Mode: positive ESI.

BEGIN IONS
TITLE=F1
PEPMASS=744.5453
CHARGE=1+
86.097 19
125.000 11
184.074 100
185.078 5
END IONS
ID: Ion formula probably C41H77NO8P+. What was isolated is the M+2 isotope of that ion. (p = 0.60). Retention time: 753 s.

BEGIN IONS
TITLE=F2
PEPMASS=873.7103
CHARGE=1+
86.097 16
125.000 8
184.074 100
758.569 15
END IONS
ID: Ion C49H98N2O8P+, likely [M+NH4]+ of C49H94NO8P; structure open. (p = 0.73). Retention time: 753 s.
Peaks: 86.097 C5H12N+ | 125.000 C2H6O4P+ | 184.074 C5H15NO4P+ | 758.569 C42H81NO8P+

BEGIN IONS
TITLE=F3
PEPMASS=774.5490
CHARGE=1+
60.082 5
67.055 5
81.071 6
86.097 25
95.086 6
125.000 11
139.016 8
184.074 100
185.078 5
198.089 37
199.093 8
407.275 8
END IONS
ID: Ion formula probably C45H77NO7P+. This scan alone may not settle the call. (p = 0.71). Retention time: 758 s.
Peaks: 60.082 C3H10N+ | 67.055 C5H7+ | 81.071 C6H9+ | 86.097 C5H12N+ | 95.086 C7H11+ | 125.000 C2H6O4P+ | 139.016 C3H8O4P+ | 184.074 C5H15NO4P+ | 198.089 C6H17NO4P+

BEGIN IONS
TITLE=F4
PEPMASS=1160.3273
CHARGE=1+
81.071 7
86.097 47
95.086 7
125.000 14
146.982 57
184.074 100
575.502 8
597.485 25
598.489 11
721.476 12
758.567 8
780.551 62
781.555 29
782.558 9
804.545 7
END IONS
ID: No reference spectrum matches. No formula scored well. Low-mass fragments fit 95.086 C7H11+, 86.097 C5H12N+, 81.071 C6H9+. Retention time: 758 s.

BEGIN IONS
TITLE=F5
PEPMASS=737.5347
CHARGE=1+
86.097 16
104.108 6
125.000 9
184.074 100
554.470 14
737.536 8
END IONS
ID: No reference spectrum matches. No formula scored well. Low-mass fragments fit 104.108 C5H14NO+, 86.097 C5H12N+. Retention time: 759 s.

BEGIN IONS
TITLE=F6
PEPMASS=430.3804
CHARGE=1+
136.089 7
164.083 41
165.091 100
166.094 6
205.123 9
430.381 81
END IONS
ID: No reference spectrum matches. Tentative formulas, best first: C25H53NO2P+ (88% of fragment height); C27H48N3O+ (88% of fragment height). Retention time: 761 s.

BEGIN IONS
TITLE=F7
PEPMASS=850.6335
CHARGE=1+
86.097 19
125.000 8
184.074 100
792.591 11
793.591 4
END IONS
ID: Ion formula probably C49H89NO8P+. This scan alone may not settle the call. (p = 0.77). Retention time: 762 s.
Peaks: 86.097 C5H12N+ | 125.000 C2H6O4P+ | 184.074 C5H15NO4P+ | 792.591 C46H83NO7P+

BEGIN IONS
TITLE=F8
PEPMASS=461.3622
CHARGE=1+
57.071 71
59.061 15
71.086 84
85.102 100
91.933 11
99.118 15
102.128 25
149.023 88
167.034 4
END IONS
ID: [M+H]+ of C29H48O4; a weak lead is CC(C)CCCCCCCCOC(=O)c1ccccc1C(=O)OCCCCCCCC(C)C or something close to it. Class: Benzene and substituted derivatives. (p = 0.51). Retention time: 763 s.
Peaks: 57.071 C4H9+ | 71.086 C5H11+ | 85.102 C6H13+ | 99.118 C7H15+ | 149.023 C8H5O3+ | 167.034 C8H7O4+
Chance of each structure for C29H48O4 [M+H]+: 11% CC(C)CCCCCCCCOC(=O)c1ccccc1C(=O)OCCCCCCCC(C)C | 8% 1-O-decyl 2-O-undecyl benzene-1,2-dicarboxylate, CCCCCCCCCCCOC(=O)c1ccccc1C(=O)OCCCCCCCCCC | 5% CC(C)CCCCCCCCCCOC(=O)c1ccccc1C(=O)OCCCCCC(C)C | 4% 1-O-decyl 2-O-(9-methyldecyl) benzene-1,2-dicarboxylate, CCCCCCCCCCOC(=O)c1ccccc1C(=O)OCCCCCCCCC(C)C | 3% 2-O-(8-methylnonyl) 1-O-undecyl benzene-1,2-dicarboxylate, CCCCCCCCCCCOC(=O)c1ccccc1C(=O)OCCCCCCCC(C)C | 69% other

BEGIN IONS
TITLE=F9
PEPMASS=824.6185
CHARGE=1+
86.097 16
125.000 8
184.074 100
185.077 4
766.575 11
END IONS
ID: Ion formula C47H87NO8P+; adduct and structure open. Class: Glycerophospholipids. This scan alone may not settle the call. (p = 0.95). Retention time: 764 s.
Peaks: 86.097 C5H12N+ | 125.000 C2H6O4P+ | 184.074 C5H15NO4P+ | 766.575 C44H81NO7P+

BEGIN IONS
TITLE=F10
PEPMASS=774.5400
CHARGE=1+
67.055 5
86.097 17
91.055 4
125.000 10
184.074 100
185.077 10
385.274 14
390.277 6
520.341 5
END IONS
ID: Ion formula probably C45H77NO7P+. This scan alone may not settle the call. (p = 0.70). Retention time: 766 s.
Peaks: 67.055 C5H7+ | 86.097 C5H12N+ | 91.055 C7H7+ | 125.000 C2H6O4P+ | 184.074 C5H15NO4P+ | 390.277 C20H41NO4P+ | 520.341 C26H51NO7P+

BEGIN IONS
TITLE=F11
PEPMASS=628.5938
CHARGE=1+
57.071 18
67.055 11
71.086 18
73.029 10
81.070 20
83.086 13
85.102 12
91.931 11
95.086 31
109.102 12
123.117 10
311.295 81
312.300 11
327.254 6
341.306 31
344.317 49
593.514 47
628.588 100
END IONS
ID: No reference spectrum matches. No formula scored well. Low-mass fragments fit 123.117 C9H15+, 109.102 C8H13+, 95.086 C7H11+, 85.102 C6H13+, 83.086 C6H11+, 81.070 C6H9+, 73.029 C3H5O2+, 71.086 C5H11+, 67.055 C5H7+, 57.071 C4H9+. Retention time: 767 s.

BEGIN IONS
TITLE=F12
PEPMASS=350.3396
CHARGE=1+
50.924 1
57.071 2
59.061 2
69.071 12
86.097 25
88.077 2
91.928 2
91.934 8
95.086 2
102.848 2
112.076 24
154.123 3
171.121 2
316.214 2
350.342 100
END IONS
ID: Ion C23H44NO+, likely [M+H]+ of C23H43NO; structure open. Class: Piperidines. (p = 0.81). Retention time: 767 s.
Peaks: 57.071 C4H9+ | 69.071 C5H9+ | 86.097 C5H12N+ | 88.077 C4H10NO+ | 95.086 C7H11+ | 112.076 C6H10NO+ | 154.123 C9H16NO+ | 350.342 C23H44NO+ precursor

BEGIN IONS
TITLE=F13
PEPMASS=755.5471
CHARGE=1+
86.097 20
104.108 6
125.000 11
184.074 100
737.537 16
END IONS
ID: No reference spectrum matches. No formula scored well. Mass differences fit H2O to 737.537. Low-mass fragments fit 104.108 C5H14NO+, 86.097 C5H12N+. Retention time: 769 s.

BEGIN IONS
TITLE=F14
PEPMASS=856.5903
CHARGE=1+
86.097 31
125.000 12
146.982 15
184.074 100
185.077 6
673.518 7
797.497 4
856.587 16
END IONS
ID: Ion formula probably C48H84NNaO8P+. This scan alone may not settle the call. (p = 0.76). Retention time: 770 s.
Peaks: 86.097 C5H12N+ | 146.982 C2H5NaO4P+ | 856.587 C48H84NNaO8P+ precursor

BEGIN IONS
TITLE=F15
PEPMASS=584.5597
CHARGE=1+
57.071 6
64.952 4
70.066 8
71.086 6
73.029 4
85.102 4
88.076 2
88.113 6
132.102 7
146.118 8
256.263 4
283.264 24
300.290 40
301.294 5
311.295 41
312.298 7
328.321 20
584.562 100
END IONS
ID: Ion C36H74NO4+, likely [M+H]+ of C36H73NO4; structure open. Class: Fatty Acyls. (p = 0.80). Retention time: 771 s.
Peaks: 57.071 C4H9+ | 70.066 C4H8N+ | 71.086 C5H11+ | 73.029 C3H5O2+ | 85.102 C6H13+ | 88.076 C4H10NO+ | 88.113 C5H14N+ | 132.102 C6H14NO2+ | 146.118 C7H16NO2+ | 256.263 C16H34NO+ | 283.264 C18H35O2+ | 300.290 C18H38NO2+ | 311.295 C20H39O2+ | 328.321 C20H42NO2+ | 584.562 C36H74NO4+ precursor

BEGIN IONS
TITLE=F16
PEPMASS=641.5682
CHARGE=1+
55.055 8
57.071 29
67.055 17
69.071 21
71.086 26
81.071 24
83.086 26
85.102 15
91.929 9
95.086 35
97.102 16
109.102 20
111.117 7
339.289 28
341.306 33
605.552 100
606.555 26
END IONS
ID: Ion formula probably C39H77O6+. Retention time: 772 s.
Peaks: 55.055 C4H7+ | 57.071 C4H9+ | 67.055 C5H7+ | 69.071 C5H9+ | 71.086 C5H11+ | 81.071 C6H9+ | 83.086 C6H11+ | 85.102 C6H13+ | 95.086 C7H11+ | 97.102 C7H13+ | 109.102 C8H13+ | 111.117 C8H15+ | 339.289 C21H39O3+ | 341.306 C21H41O3+ | 605.552 C39H73O4+

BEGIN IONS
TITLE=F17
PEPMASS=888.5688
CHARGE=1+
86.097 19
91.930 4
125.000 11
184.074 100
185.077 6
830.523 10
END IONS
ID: Ion formula probably C50H83NO10P+. This scan alone may not settle the call. (p = 0.51). Retention time: 772 s.
Peaks: 86.097 C5H12N+ | 125.000 C2H6O4P+ | 184.074 C5H15NO4P+

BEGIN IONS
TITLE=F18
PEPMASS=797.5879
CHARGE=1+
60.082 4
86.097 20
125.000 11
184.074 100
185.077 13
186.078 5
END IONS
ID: Ion formula probably C45H83NO8P+. Retention time: 774 s.

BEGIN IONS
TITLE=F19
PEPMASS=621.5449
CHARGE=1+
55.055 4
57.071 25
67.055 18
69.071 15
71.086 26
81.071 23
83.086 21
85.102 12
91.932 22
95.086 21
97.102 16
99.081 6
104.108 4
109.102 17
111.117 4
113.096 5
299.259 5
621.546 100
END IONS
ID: Ion formula probably C39H73O5+. Retention time: 775 s.
Peaks: 55.055 C4H7+ | 57.071 C4H9+ | 67.055 C5H7+ | 69.071 C5H9+ | 71.086 C5H11+ | 81.071 C6H9+ | 83.086 C6H11+ | 85.102 C6H13+ | 95.086 C7H11+ | 97.102 C7H13+ | 99.081 C6H11O+ | 109.102 C8H13+ | 111.117 C8H15+ | 113.096 C7H13O+ | 299.259 C18H35O3+ | 621.546 C39H73O5+ precursor

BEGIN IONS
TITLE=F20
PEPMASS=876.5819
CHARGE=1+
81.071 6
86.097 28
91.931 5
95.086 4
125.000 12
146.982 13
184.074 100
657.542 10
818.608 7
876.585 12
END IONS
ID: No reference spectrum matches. No formula scored well. Low-mass fragments fit 86.097 C5H12N+, 81.071 C6H9+. Retention time: 776 s.

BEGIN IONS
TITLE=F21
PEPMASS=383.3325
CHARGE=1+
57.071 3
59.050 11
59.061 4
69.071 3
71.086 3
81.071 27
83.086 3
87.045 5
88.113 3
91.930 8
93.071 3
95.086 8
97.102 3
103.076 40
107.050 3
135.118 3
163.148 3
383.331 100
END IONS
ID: Ion formula probably C27H43O+. The call may need more than this one scan. Retention time: 776 s.

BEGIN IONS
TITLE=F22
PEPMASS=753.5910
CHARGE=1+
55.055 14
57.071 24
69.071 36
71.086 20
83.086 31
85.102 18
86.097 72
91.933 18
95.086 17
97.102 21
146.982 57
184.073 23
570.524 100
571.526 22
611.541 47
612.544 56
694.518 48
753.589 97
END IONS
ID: A weak lead: SM 36:1;O2, C41H83N2O6P, [M+Na]+. This scan alone may not settle the call. (p = 0.68). Retention time: 779 s.
Peaks: 55.055 C4H7+ | 57.071 C4H9+ | 69.071 C5H9+ | 71.086 C5H11+ | 83.086 C6H11+ | 85.102 C6H13+ | 86.097 C5H12N+ | 95.086 C7H11+ | 97.102 C7H13+ | 612.544 C35H76NNaO3P+ | 694.518 C38H74NNaO6P+ | 753.589 C41H83N2NaO6P+ precursor

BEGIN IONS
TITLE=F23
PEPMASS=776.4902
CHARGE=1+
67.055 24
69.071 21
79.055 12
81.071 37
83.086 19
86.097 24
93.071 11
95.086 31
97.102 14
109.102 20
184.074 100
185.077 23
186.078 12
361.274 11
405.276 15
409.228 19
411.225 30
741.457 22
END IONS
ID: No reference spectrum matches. No formula scored well. Mass differences fit H2O + NH3 to 741.457. Low-mass fragments fit 109.102 C8H13+, 97.102 C7H13+, 95.086 C7H11+, 93.071 C7H9+, 86.097 C5H12N+, 83.086 C6H11+, 81.071 C6H9+, 79.055 C6H7+, 69.071 C5H9+, 67.055 C5H7+. Retention time: 779 s.

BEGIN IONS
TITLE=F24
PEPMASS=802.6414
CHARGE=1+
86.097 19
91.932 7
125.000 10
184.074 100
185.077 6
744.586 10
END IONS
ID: A weak lead: SM 39:3;O3, C44H85N2O7P, [M+NH4]+. (p = 0.61). Retention time: 781 s.
Peaks: 86.097 C5H12N+

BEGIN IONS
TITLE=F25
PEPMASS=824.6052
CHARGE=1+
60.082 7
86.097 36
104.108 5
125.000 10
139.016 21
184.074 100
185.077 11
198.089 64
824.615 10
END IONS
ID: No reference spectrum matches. No formula scored well. Low-mass fragments fit 104.108 C5H14NO+, 86.097 C5H12N+, 60.082 C3H10N+. Retention time: 781 s.

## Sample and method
Source: Homo sapiens
Mass spectrometer: Q-Exactive
Preparation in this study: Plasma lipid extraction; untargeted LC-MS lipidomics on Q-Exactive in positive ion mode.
Method: positive mode LC-MS, Q-Exactive
Clinical group: early-stage lung cancer
Material: plasma
Project: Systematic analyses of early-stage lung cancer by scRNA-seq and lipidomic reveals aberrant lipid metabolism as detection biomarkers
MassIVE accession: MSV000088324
